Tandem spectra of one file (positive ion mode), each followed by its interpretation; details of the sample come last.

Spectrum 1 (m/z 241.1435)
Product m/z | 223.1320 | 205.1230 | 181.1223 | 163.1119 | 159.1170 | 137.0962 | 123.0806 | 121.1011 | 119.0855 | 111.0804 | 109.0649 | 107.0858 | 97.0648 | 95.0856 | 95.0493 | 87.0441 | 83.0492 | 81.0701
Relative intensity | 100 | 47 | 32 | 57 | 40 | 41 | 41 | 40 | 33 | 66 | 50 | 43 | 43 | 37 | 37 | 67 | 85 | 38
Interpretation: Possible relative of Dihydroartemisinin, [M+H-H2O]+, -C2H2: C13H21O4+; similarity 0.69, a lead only. Tentative formulas, best first: C13H21O4+ (93% of fragment height). If right, neutral C13H20O4, [M+H]+. Under C13H21O4+: main product ions: 223.1320 C13H19O3+, 205.1230 C13H17O2+, 181.1223 C11H17O2+, 163.1119 C11H15O+, 159.1170 C12H15+, 137.0962 C9H13O+, 123.0806 C8H11O+, 121.1011 C9H13+, 119.0855 C9H11+, 111.0804 C7H11O+, 109.0649 C7H9O+, 107.0858 C8H11+, 97.0648 C6H9O+, 95.0856 C7H11+, 95.0493 C6H7O+, 87.0441 C4H7O2+, 83.0492 C5H7O+, 81.0701 C6H9+. Precursor loses H2O to 223.1320, 2 H2O to 205.1230, C2H4O2 to 181.1223, C6H10O4 to 95.0856. Observed at 3.7 min.

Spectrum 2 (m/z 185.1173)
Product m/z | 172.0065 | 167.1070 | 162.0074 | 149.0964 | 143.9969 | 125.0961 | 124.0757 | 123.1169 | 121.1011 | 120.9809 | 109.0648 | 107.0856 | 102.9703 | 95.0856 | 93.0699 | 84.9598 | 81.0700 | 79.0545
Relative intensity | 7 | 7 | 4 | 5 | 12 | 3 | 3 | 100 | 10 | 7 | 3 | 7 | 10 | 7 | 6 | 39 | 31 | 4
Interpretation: Ion C10H17O3+, likely [M+H]+ of C10H16O3; structure open. Observed at 4.0 min.
Peak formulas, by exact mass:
  167.1070 C10H15O2+ (loss of H2O)
  149.0964 C10H13O+ (loss of 2 H2O)
  123.1169 C9H15+ (loss of CH2O3)
  121.1011 C9H13+ (loss of CH2O2 + H2O)
  107.0856 C8H11+ (loss of C2H6O3)
  95.0856 C7H11+ (loss of C3H6O3)
  93.0699 C7H9+ (loss of C3H8O3)
  81.0700 C6H9+

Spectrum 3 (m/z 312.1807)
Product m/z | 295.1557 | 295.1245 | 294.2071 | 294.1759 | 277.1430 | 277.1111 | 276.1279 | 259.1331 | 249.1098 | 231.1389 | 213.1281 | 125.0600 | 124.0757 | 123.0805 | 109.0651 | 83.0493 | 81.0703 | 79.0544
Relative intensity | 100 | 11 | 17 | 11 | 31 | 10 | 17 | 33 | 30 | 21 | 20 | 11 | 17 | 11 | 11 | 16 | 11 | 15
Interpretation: Precursor loses H2O + NH3 to 277.1430. By mass alone: 125.0600 C7H9O2+, 124.0757 C7H10NO+, 123.0805 C8H11O+, 109.0651 C7H9O+, 83.0493 C5H7O+, 81.0703 C6H9+, 79.0544 C6H7+. Observed at 4.0 min.

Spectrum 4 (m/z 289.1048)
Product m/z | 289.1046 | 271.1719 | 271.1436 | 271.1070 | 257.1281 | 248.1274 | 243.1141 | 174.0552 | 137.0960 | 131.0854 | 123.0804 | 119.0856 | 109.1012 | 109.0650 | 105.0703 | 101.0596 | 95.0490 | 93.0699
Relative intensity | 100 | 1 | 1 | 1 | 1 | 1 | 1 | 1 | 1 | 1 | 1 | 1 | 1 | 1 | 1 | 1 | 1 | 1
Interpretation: Ion C14H18NaO5+, likely [M+Na]+ of C14H18O5; structure open. This ion alone may not settle the call. Observed at 4.0 min.
Peak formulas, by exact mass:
  289.1046 C14H18NaO5+ (precursor)
  137.0960 C9H13O+
  131.0854 C10H11+
  123.0804 C8H11O+
  119.0856 C9H11+
  109.1012 C8H13+
  109.0650 C7H9O+
  105.0703 C8H9+
  101.0596 C5H9O2+
  95.0490 C6H7O+
  93.0699 C7H9+

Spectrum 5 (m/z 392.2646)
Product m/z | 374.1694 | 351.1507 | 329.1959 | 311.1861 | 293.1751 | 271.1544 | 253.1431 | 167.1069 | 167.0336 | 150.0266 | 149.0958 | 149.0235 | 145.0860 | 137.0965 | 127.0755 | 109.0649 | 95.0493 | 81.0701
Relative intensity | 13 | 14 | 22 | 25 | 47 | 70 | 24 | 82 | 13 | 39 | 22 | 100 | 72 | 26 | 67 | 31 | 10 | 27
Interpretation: By mass alone: 167.1069 C10H15O2+, 149.0958 C10H13O+, 145.0860 C7H13O3+, 137.0965 C9H13O+, 127.0755 C7H11O2+, 109.0649 C7H9O+, 95.0493 C6H7O+, 81.0701 C6H9+. Observed at 4.2 min.

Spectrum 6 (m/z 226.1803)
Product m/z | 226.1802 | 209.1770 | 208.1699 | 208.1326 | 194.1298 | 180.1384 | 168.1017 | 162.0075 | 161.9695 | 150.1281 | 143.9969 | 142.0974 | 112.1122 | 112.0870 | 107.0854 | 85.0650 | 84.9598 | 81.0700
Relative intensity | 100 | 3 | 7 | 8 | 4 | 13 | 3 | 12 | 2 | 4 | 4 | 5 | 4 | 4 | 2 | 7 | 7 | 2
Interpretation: Ion C13H24NO2+, likely [M+H]+ of C13H23NO2; structure open. Observed at 4.3 min.
Peak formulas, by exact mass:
  226.1802 C13H24NO2+ (precursor)
  208.1699 C13H22NO+ (loss of H2O)
  194.1298 C12H18O2+•
  180.1384 C11H18NO+ (loss of C2H6O)
  168.1017 C9H14NO2+ (loss of C4H10)
  150.1281 C10H16N+ (loss of C3H8O2)
  112.1122 C7H14N+
  107.0854 C8H11+
  85.0650 C5H9O+
  81.0700 C6H9+

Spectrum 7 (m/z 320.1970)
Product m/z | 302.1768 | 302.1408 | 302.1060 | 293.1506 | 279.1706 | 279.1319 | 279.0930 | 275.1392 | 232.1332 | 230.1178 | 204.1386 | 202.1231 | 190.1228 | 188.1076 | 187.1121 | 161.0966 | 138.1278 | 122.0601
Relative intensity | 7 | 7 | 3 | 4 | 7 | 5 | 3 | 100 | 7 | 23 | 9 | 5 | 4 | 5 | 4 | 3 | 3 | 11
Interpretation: Tentative formulas, best first: C17H26N3O3+ (76% of fragment height). If right, neutral C17H25N3O3, [M+H]+. Under C17H26N3O3+: fragments: 279.1706 C15H23N2O3+, 275.1392 C15H19N2O3+, 232.1332 C14H18NO2+, 230.1178 C14H16NO2+, 204.1386 C13H18NO+, 202.1231 C13H16NO+, 188.1076 C12H14NO+, 122.0601 C7H8NO+. Precursor loses C2H7N to 275.1392. Observed at 4.3 min.

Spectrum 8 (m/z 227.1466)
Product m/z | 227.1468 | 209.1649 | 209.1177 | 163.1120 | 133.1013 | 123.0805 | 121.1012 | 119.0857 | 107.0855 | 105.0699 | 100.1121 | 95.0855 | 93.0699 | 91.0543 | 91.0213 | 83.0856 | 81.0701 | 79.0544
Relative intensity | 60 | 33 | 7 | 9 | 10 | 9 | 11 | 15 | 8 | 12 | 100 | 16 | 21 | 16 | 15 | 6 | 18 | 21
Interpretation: By mass alone: 123.0805 C8H11O+, 121.1012 C9H13+, 107.0855 C8H11+, 100.1121 C6H14N+, 95.0855 C7H11+, 93.0699 C7H9+, 83.0856 C6H11+, 81.0701 C6H9+, 79.0544 C6H7+. Observed at 4.5 min.

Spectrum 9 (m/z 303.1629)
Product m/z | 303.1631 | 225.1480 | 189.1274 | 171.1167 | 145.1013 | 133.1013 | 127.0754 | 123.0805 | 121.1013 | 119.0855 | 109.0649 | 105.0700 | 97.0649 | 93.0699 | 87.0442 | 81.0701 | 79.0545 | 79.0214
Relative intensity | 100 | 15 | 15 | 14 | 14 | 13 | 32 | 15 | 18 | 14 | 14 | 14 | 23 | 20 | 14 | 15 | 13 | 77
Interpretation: Tentative formulas, best first: C15H27O4S+ (100% of fragment height). If right, neutral C15H26O4S, [M+H]+. Under C15H27O4S+: fragments: 225.1480 C13H21O3+, 189.1274 C13H17O+, 171.1167 C13H15+, 145.1013 C11H13+, 133.1013 C10H13+, 127.0754 C7H11O2+, 123.0805 C8H11O+, 121.1013 C9H13+, 119.0855 C9H11+, 109.0649 C7H9O+, 105.0700 C8H9+, 97.0649 C6H9O+, 93.0699 C7H9+, 87.0442 C4H7O2+, 81.0701 C6H9+, 79.0545 C6H7+, 79.0214 C2H7OS+. Observed at 5.2 min.

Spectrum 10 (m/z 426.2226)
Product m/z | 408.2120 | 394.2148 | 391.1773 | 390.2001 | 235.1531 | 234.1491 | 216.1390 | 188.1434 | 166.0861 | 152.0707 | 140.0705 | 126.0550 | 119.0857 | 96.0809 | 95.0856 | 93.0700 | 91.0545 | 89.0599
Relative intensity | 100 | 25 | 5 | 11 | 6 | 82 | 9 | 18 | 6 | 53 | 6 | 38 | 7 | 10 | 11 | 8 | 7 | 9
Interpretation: Tentative formulas, best first: C20H32N3O7+ (84% of fragment height). Precursor loses H2O to 408.2120. By mass alone: 152.0707 C8H10NO2+, 140.0705 C7H10NO2+, 126.0550 C6H8NO2+, 119.0857 C9H11+, 96.0809 C6H10N+, 95.0856 C7H11+, 93.0700 C7H9+, 91.0545 C7H7+, 89.0599 C4H9O2+. Observed at 5.2 min.

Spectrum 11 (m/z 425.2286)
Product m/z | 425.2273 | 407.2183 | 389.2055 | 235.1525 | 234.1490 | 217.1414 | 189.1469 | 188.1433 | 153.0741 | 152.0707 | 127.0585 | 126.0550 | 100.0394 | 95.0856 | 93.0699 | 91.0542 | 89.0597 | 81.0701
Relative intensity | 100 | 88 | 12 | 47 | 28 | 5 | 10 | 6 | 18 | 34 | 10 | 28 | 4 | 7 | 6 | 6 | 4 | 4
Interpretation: Best ion formula, uncertain: C23H35ClNO4+. The selected precursor is its M+1 isotope peak. Observed at 5.2 min.

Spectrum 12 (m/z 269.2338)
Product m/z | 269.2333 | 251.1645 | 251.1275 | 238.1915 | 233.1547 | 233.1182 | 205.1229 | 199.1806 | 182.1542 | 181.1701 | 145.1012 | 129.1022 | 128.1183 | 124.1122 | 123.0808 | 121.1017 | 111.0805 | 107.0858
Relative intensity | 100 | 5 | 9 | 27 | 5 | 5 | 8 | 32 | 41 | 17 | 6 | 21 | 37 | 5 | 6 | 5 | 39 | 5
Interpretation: Tentative formulas, best first: C14H29N4O+ (78% of fragment height). Precursor loses CH5N to 238.1915. By mass alone: 129.1022 C6H13N2O+, 128.1183 C6H14N3+, 124.1122 C8H14N+. Observed at 5.3 min.

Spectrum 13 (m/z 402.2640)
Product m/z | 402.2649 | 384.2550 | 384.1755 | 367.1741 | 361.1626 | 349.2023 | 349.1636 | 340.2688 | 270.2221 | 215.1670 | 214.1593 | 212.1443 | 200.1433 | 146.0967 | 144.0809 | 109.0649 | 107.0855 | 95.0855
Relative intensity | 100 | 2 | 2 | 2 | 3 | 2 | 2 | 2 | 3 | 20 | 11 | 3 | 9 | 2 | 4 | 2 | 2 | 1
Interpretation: Ion C24H36NO4+, likely [M+H]+ of C24H35NO4; structure open. Observed at 5.5 min.
Peak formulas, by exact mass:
  402.2649 C24H36NO4+ (precursor)
  270.2221 C19H28N+
  215.1670 C15H21N+•
  214.1593 C15H20N+
  212.1443 C15H18N+
  200.1433 C14H18N+
  146.0967 C10H12N+
  144.0809 C10H10N+
  109.0649 C7H9O+
  107.0855 C8H11+
  95.0855 C7H11+

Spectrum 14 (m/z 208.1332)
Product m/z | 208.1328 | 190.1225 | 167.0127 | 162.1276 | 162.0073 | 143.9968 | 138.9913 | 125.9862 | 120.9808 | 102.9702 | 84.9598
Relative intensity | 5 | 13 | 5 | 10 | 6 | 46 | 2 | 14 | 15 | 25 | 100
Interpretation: Composition C12H18NO2+; not identified further. This ion alone may not settle the call. Much of the strong signal is not assigned to this ion. Observed at 5.7 min.

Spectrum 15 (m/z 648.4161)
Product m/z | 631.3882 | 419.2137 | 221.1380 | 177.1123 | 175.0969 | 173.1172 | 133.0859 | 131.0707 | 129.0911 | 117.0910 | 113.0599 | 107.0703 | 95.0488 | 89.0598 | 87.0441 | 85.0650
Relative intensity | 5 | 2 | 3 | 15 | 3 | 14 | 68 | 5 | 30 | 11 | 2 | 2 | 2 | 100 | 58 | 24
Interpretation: [M+NH4]+ of C29H58O14; best candidate, uncertain: C=CCOCCOCCOCCOCCOCCOCCOCCOCCOCCOCCOCCOCCOCCO. Observed at 6.0 min.
Peak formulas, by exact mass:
  177.1123 C8H17O4+
  173.1172 C9H17O3+
  133.0859 C6H13O3+
  131.0707 C6H11O3+
  129.0911 C7H13O2+
  117.0910 C6H13O2+
  89.0598 C4H9O2+
  87.0441 C4H7O2+
  85.0650 C5H9O+
Structure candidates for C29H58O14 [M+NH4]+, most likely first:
  C=CCOCCOCCOCCOCCOCCOCCOCCOCCOCCOCCOCCOCCOCCO 50%
  C=C(C)OCCOCCOCCOCCOCCOCCOCCOCCOCCOCCOCCOCCOCCO (in silico) 3%
  none of these 47%

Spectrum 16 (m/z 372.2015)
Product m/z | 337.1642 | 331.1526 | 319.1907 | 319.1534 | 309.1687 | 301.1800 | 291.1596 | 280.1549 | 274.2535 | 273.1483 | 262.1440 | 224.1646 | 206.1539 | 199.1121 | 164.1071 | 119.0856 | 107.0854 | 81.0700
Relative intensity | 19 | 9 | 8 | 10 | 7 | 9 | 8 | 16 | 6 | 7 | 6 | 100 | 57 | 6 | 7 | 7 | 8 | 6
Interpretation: Best ion formula, uncertain: C18H30NO7+. Observed at 6.1 min.
Peak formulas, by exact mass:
  337.1642 C18H25O6+ (loss of H2O + NH3)
  319.1534 C18H23O5+ (loss of 2 H2O + NH3)
  291.1596 C17H23O4+ (loss of CH7NO3)
  280.1549 C15H22NO4+ (loss of C3H8O3)
  273.1483 C17H21O3+ (loss of CH9NO4)
  262.1440 C15H20NO3+
  224.1646 C13H22NO2+
  206.1539 C13H20NO+
  199.1121 C14H15O+
  164.1071 C10H14NO+
  119.0856 C9H11+
  107.0854 C8H11+
  81.0700 C6H9+

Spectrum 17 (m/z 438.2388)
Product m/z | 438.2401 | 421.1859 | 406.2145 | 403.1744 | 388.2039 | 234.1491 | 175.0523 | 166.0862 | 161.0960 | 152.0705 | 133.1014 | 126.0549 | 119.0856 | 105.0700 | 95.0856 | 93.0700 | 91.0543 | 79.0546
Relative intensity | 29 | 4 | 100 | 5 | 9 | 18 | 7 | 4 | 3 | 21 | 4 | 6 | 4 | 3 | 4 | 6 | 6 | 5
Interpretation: Best ion formula, uncertain: C25H32N3O4+. The call may need more than this one scan. Observed at 6.4 min.

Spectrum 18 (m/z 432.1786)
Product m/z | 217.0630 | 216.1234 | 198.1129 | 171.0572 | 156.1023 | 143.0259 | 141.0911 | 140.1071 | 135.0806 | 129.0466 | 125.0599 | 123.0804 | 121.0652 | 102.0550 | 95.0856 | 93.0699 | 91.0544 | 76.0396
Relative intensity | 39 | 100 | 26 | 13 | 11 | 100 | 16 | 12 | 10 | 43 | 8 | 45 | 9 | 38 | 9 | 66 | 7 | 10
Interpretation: Tentative formulas, best first: C19H31NO8P+ (97% of fragment height). Under C19H31NO8P+: assigned ions: 217.0630 C9H14O4P+, 216.1234 C10H18NO4+, 198.1129 C10H16NO3+, 156.1023 C8H14NO2+, 141.0911 C8H13O2+, 140.1071 C8H14NO+, 135.0806 C9H11O+, 125.0599 C7H9O2+, 123.0804 C8H11O+, 121.0652 C8H9O+, 102.0550 C4H8NO2+, 95.0856 C7H11+, 93.0699 C7H9+, 91.0544 C7H7+, 76.0396 C2H6NO2+. Observed at 6.5 min.

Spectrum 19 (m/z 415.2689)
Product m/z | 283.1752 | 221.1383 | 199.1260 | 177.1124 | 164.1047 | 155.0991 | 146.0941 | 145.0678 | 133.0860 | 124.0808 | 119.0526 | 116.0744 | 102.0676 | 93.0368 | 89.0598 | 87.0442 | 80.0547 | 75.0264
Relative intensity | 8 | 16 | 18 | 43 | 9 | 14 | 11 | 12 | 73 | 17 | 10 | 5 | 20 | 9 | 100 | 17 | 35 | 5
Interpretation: Best ion formula, uncertain: C22H39O7+. Observed at 6.6 min.
Peak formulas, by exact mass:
  283.1752 C12H27O7+
  221.1383 C10H21O5+
  177.1124 C8H17O4+
  133.0860 C6H13O3+
  89.0598 C4H9O2+
  87.0442 C4H7O2+

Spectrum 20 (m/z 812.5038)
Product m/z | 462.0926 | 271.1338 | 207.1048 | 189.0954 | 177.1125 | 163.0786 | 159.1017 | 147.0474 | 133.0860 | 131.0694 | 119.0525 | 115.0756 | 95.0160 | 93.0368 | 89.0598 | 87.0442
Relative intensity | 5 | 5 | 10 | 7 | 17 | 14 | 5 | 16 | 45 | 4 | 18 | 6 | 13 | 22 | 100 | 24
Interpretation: By mass alone: 159.1017 C8H15O3+, 133.0860 C6H13O3+, 115.0756 C6H11O2+, 89.0598 C4H9O2+, 87.0442 C4H7O2+. Possible markers: 133.0860 (polyethylene glycol unit), 89.0598 (polyethylene glycol unit). Observed at 6.7 min.

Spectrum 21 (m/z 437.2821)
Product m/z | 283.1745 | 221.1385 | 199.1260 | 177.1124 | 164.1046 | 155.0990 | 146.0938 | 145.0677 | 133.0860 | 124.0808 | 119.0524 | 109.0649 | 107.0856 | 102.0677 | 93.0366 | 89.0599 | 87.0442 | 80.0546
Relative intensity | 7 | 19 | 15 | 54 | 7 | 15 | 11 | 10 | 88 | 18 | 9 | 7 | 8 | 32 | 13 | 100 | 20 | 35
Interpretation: By mass alone: 133.0860 C6H13O3+, 109.0649 C7H9O+, 107.0856 C8H11+, 89.0599 C4H9O2+, 87.0442 C4H7O2+. Possible markers: 133.0860 (polyethylene glycol unit), 89.0599 (polyethylene glycol unit). Observed at 6.7 min.

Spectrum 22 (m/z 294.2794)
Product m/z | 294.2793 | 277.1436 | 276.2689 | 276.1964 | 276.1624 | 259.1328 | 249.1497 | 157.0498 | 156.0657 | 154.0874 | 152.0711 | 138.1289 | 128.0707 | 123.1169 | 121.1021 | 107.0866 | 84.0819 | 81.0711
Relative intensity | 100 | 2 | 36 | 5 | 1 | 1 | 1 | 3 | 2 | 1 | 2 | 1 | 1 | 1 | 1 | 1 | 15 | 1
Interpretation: Precursor loses H2O to 276.2689. Observed at 6.8 min.

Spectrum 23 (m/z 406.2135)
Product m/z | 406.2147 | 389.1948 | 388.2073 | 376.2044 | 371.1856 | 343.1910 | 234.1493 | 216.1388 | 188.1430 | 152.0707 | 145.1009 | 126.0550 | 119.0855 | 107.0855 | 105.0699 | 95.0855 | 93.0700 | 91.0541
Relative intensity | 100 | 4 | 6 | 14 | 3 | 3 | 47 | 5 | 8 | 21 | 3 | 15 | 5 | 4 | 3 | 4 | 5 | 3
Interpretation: By mass alone: 152.0707 C8H10NO2+, 145.1009 C11H13+, 126.0550 C6H8NO2+, 119.0855 C9H11+, 107.0855 C8H11+, 105.0699 C8H9+, 95.0855 C7H11+, 93.0700 C7H9+, 91.0541 C7H7+. Observed at 7.2 min.

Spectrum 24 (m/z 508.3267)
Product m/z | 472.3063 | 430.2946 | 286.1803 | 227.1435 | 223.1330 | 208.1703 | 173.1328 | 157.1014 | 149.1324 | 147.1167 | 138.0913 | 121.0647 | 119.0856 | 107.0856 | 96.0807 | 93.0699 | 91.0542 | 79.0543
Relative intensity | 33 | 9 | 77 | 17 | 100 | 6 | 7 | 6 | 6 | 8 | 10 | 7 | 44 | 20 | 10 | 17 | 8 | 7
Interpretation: Ion C28H46NO7+, likely [M+H]+ of C28H45NO7; structure open. Observed at 7.5 min.
Peak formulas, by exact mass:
  472.3063 C28H42NO5+ (loss of 2 H2O)
  430.2946 C26H40NO4+ (loss of C2H6O3)
  286.1803 C18H24NO2+
  227.1435 C16H19O+
  223.1330 C13H19O3+
  208.1703 C13H22NO+
  173.1328 C13H17+
  157.1014 C12H13+
  149.1324 C11H17+
  147.1167 C11H15+
  138.0913 C8H12NO+
  121.0647 C8H9O+
  119.0856 C9H11+
  107.0856 C8H11+
  96.0807 C6H10N+
  93.0699 C7H9+
  91.0542 C7H7+
  79.0543 C6H7+

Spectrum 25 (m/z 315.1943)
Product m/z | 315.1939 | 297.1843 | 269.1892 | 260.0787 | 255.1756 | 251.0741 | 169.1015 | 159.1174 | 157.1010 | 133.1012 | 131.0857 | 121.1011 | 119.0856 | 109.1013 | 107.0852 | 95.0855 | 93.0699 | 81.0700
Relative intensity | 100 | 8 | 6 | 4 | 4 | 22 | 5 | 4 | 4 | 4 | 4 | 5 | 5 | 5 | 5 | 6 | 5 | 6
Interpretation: Best ion formula, uncertain: C20H27O3+. A better scan would help confirm this. Observed at 8.5 min.
Peak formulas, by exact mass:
  315.1939 C20H27O3+ (precursor)
  297.1843 C20H25O2+ (loss of H2O)
  269.1892 C19H25O+ (loss of CH2O2)
  169.1015 C13H13+
  159.1174 C12H15+
  157.1010 C12H13+
  133.1012 C10H13+
  131.0857 C10H11+
  121.1011 C9H13+
  119.0856 C9H11+
  109.1013 C8H13+
  107.0852 C8H11+
  95.0855 C7H11+
  93.0699 C7H9+
  81.0700 C6H9+

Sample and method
Source given for the study: environmental samples
MS platform: Q Exactive
Preparation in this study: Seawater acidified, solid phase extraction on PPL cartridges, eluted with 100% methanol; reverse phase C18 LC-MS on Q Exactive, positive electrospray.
Extract: solid phase extraction (PPL), methanol
Method: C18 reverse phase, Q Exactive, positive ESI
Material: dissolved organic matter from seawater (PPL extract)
Dataset: Lab ETNP 2017 and 2018
